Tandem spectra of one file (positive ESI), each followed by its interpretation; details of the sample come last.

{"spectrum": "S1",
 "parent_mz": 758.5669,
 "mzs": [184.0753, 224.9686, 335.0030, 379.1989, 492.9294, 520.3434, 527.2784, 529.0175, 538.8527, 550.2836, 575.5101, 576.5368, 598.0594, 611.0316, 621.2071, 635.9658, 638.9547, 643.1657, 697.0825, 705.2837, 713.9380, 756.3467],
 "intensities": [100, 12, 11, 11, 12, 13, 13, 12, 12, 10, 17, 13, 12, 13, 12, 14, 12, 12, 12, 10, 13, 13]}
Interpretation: C42H81NO8P+; most likely C42H80NO8P as [M+H]+. No structure assigned. Some main peaks are unassigned, so the spectrum may be mixed. tR 6.6 min.

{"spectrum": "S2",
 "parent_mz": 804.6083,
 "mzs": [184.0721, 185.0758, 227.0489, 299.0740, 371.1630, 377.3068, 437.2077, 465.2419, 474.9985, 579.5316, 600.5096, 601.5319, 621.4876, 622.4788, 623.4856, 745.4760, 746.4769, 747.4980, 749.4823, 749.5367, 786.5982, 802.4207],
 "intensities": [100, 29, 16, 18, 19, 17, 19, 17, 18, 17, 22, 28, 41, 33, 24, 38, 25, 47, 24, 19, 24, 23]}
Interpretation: Mass differences fit H2O to 786.5982, C8H13NO5 to 601.5319. No confident formula. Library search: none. tR 8.8 min.

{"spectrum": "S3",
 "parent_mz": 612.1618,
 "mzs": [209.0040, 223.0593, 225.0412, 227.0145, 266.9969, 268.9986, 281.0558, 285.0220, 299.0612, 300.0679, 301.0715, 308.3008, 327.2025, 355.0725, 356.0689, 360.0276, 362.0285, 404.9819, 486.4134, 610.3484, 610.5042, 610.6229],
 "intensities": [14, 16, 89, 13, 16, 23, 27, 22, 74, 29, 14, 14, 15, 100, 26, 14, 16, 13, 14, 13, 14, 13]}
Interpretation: Likely siloxane background ion. A better scan would help confirm this. tR 9.9 min.

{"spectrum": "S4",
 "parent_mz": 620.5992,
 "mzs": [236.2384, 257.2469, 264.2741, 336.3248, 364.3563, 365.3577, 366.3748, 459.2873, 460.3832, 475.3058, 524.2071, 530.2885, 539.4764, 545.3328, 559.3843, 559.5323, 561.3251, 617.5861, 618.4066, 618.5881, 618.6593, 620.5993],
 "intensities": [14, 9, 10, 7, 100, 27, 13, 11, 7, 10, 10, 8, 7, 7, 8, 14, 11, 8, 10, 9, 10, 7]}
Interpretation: Candidate ion formulas, none certain: C40H78NO3+ (score 0.16, explains 27%). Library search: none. tR 11.9 min.

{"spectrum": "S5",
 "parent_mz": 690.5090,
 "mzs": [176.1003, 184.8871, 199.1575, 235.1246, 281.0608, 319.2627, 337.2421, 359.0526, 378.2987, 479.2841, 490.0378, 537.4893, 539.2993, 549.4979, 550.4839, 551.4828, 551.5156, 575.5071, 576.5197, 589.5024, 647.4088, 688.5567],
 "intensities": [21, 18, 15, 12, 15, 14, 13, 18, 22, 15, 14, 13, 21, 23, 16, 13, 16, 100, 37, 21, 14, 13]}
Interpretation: Tentative composition C37H73NO8P+. A better scan would help confirm this. tR 9.0 min.

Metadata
Instrument: maXis
Sample metadata: method: C18 reversed phase, ESI, maXis Q-TOF; run type: blank
Title: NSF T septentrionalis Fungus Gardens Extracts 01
